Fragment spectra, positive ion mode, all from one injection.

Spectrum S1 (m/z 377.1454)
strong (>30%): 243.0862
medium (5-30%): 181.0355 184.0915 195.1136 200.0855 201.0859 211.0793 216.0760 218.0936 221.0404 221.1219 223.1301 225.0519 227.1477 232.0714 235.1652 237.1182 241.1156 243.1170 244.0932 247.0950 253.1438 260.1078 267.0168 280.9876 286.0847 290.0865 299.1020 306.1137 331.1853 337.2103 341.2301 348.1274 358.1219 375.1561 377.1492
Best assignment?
[M+H]+ of C17H20N4O6; best candidate, uncertain: Riboflavin, Cc1cc2nc3c(=O)[nH]c(=O)nc-3n(CC(O)C(O)C(O)CO)c2cc1C. Class: Pteridines and derivatives. tR 167 s.
Chance of each structure for C17H20N4O6 [M+H]+: Riboflavin, Cc1cc2nc3c(=O)[nH]c(=O)nc-3n(CC(O)C(O)C(O)CO)c2cc1C, p=62%; Cc1ccc2c(nc3c(=O)[nH]c(=O)nc-3n2CC(O)C(O)C(O)CO)c1C, p=11%; not listed, p=27%
Peaks: 181.0355 C6H5N4O3+; 201.0859 C8H13N2O4+; 216.0760 C11H10N3O2+; 232.0714 C11H10N3O3+; 243.0862 C11H15O6+; 244.0932 C9H14N3O5+; 299.1020 C16H15N2O4+ loss of CH6N2O2; 377.1492 C17H21N4O6+ (precursor)

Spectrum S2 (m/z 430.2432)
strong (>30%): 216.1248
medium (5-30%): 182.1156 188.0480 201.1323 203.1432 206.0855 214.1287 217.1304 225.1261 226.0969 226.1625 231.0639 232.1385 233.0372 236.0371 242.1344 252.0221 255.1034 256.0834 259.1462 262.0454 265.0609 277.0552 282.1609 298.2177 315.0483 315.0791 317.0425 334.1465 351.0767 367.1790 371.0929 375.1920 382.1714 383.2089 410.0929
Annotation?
Ion formula probably C21H36NO8+. This scan alone may not settle the call. tR 198 s.

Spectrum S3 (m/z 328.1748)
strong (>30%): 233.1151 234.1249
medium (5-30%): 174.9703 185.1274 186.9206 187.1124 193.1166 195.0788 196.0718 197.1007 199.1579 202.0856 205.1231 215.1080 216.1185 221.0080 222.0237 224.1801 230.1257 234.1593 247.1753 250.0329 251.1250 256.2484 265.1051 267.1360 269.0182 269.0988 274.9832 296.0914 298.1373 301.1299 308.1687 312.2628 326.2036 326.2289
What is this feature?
Ion formula probably C16H26NO6+. tR 201 s.

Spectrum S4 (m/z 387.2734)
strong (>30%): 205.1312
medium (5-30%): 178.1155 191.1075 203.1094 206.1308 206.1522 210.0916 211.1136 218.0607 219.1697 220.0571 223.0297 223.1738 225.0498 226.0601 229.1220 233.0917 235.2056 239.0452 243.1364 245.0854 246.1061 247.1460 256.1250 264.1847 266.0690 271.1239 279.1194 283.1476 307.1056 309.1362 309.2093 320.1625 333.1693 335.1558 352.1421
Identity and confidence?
The ion is C20H36N4NaO2+. This scan alone may not settle the call. tR 216 s.
Peaks: 205.1312 C10H18N2NaO+; 206.1308 C13H18O2+•; 210.0916 C14H12NO+; 235.2056 C16H27O+; 243.1364 C14H20NaO2+

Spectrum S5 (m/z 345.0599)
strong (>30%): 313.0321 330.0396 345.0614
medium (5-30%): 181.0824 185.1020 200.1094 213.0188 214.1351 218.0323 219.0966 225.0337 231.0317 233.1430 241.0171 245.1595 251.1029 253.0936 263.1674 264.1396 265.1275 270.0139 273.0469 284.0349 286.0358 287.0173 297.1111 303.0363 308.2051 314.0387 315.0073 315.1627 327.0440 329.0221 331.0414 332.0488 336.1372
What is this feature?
Ion formula probably C17H13O8+. Some main peaks are unassigned, so the spectrum may be mixed. tR 230 s.

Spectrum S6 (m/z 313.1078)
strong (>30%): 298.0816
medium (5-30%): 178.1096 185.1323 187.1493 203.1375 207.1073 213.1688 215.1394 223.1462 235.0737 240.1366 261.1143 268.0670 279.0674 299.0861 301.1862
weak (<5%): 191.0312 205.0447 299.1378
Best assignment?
Ion formula probably C18H17O5+. This scan alone may not settle the call. tR 260 s.

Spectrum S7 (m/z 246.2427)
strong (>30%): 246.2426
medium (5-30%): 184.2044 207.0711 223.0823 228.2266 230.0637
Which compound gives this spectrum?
Ion formula probably C14H32NO2+. tR 274 s.

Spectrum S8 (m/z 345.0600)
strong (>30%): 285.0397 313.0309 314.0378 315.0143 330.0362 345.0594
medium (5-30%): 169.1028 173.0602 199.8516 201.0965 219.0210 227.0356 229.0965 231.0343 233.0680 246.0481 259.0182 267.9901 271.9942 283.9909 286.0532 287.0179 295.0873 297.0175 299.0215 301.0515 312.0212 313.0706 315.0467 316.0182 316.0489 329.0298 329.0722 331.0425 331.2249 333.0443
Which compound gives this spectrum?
Ion formula probably C17H13O8+. This scan alone may not settle the call. tR 284 s.

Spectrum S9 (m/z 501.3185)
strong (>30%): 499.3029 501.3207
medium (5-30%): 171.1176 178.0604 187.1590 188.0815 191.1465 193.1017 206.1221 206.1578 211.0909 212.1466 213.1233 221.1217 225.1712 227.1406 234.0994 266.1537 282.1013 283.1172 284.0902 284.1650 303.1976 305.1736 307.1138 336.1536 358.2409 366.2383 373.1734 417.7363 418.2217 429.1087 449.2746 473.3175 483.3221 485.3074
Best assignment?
Ion formula probably C30H45O6+. This scan alone may not settle the call. Some main peaks are unassigned, so the spectrum may be mixed. tR 286 s.

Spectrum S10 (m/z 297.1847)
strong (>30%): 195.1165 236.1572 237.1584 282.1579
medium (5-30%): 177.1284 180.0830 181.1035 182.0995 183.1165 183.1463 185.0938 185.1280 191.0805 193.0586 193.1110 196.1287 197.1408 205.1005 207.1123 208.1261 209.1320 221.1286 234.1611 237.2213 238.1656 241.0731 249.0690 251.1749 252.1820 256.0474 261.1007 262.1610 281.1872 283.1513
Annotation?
Ion formula probably C20H25O2+. Some main peaks are unassigned, so the spectrum may be mixed. tR 291 s.

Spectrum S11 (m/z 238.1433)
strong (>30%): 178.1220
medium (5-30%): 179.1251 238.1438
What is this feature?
Ion C13H20NO3+, likely [M+H]+ of C13H19NO3; structure open. tR 294 s.
Peaks: 178.1220 C11H16NO+ loss of C2H4O2; 238.1438 C13H20NO3+ (precursor)

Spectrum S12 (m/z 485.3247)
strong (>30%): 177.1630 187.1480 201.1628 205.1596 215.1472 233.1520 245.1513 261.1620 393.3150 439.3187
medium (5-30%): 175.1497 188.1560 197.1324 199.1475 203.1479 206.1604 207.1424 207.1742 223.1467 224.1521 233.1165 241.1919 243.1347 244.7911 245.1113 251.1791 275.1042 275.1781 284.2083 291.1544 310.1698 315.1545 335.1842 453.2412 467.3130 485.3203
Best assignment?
The ion is C30H45O5+. tR 295 s.

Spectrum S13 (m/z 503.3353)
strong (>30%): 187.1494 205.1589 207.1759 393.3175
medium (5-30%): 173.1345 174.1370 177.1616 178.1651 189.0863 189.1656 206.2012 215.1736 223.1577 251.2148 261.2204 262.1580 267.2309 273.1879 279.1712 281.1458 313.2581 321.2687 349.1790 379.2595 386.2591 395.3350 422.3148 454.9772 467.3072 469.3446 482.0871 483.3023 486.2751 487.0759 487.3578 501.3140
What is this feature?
The ion is C30H47O6+. This scan alone may not settle the call. Some main peaks are unassigned, so the spectrum may be mixed. tR 295 s.

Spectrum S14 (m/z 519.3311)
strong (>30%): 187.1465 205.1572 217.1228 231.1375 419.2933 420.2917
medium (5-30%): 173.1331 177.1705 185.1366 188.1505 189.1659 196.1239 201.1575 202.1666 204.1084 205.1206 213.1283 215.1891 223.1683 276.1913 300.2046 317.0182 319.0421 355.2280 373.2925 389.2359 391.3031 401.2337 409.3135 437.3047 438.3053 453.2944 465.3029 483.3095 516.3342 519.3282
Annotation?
Ion formula probably C30H47O7+. tR 304 s.

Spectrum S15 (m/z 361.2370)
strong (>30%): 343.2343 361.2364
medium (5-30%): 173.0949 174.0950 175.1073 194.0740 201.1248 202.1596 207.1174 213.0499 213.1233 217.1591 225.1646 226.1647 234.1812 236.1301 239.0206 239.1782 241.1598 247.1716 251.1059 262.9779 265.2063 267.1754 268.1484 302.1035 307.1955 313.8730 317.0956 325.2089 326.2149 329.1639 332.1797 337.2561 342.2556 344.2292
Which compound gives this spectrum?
Ion formula probably C22H33O4+. Some main peaks are unassigned, so the spectrum may be mixed. tR 311 s.

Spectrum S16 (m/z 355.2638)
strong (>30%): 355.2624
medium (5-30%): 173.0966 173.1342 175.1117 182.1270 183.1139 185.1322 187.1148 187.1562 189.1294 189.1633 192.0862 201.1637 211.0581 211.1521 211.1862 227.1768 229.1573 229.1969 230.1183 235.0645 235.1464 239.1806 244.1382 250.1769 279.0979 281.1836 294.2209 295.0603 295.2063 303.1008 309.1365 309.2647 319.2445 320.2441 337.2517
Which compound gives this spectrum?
Ion formula probably C24H35O2+. tR 313 s.

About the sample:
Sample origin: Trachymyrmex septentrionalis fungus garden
Instrument: maXis
Study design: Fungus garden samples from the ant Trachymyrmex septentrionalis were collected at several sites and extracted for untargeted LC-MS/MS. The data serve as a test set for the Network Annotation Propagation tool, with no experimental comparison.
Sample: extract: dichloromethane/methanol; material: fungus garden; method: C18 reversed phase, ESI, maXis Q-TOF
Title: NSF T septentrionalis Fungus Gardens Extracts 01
